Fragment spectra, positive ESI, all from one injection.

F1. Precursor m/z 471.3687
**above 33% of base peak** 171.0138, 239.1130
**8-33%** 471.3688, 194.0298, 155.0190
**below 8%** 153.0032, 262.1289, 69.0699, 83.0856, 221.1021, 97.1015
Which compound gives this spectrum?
Tentative composition C27H51O6+. Another ion of the same compound would help confirm this. Much of the strong signal is not assigned to this ion. Retention 690 s.

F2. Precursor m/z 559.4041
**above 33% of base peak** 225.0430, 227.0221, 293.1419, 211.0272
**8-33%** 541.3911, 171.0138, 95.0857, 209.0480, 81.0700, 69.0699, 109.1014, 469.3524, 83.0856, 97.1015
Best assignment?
By mass alone: 109.1014 C8H13+, 97.1015 C7H13+, 95.0857 C7H11+, 83.0856 C6H11+, 81.0700 C6H9+, 69.0699 C5H9+. No formula scored well. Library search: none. Retention 690 s.

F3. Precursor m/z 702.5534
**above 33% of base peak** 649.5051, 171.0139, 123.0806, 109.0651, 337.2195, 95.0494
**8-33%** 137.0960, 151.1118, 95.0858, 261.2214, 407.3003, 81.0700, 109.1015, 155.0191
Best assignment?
Tentative composition C40H80NO4S2+. Another ion of the same compound would help confirm this. Confidence 0.73. Retention 691 s.
Assigned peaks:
  m/z 649.5051 C40H73O2S2+
  m/z 337.2195 C20H33O2S+
  m/z 261.2214 C18H29O+
  m/z 155.0191 C4H11O2S2+
  m/z 151.1118 C10H15O+
  m/z 137.0960 C9H13O+
  m/z 109.1015 C8H13+
  m/z 109.0651 C7H9O+
  m/z 95.0858 C7H11+
  m/z 95.0494 C6H7O+
  m/z 81.0700 C6H9+

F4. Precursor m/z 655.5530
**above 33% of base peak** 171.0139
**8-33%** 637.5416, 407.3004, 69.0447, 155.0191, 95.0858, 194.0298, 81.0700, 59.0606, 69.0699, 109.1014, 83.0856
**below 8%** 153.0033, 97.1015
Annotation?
Mass differences fit H2O to 637.5416. By mass alone: 109.1014 C8H13+, 97.1015 C7H13+, 95.0858 C7H11+, 83.0856 C6H11+, 81.0700 C6H9+, 69.0699 C5H9+, 69.0447 C3H5N2+, 59.0606 C2H7N2+. No formula scored well. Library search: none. Retention 692 s.

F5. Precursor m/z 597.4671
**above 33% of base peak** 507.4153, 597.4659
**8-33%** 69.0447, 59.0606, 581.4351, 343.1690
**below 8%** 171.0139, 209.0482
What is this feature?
Ranked ion formulas (unconfirmed): C34H65N2O4S+ (85% of fragment height). Under C34H65N2O4S+: peaks explained: 581.4351 C33H61N2O4S+, 507.4153 C30H55N2O4+, 343.1690 C16H27N2O4S+, 69.0447 C3H5N2+, 59.0606 C2H7N2+. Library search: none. Retention 692 s.

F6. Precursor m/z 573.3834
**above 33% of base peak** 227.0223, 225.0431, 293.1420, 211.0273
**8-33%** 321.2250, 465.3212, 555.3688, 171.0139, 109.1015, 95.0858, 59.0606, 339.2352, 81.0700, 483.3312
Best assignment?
By mass alone: 109.1015 C8H13+, 95.0858 C7H11+, 81.0700 C6H9+, 59.0606 C2H7N2+. No formula scored well. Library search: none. Retention 693 s.

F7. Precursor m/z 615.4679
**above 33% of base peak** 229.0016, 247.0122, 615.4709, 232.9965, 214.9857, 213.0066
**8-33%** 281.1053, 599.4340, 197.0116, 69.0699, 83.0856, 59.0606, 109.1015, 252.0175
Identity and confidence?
By mass alone: 109.1015 C8H13+, 83.0856 C6H11+, 69.0699 C5H9+, 59.0606 C2H7N2+. No formula scored well. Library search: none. Retention 693 s.

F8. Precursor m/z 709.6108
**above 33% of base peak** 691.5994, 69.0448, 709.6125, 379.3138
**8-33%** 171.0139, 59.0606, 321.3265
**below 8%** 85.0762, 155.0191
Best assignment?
Mass differences fit H2O to 691.5994. By mass alone: 85.0762 C4H9N2+, 69.0448 C3H5N2+, 59.0606 C2H7N2+. No formula scored well. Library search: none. Retention 693 s.

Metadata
Instrument: Q Exactive
Run type: pooled QC
Method: positive mode, Q Exactive, MS2 DDA
Project: DOM LCMS Interlab Ring Trial - Lab 2
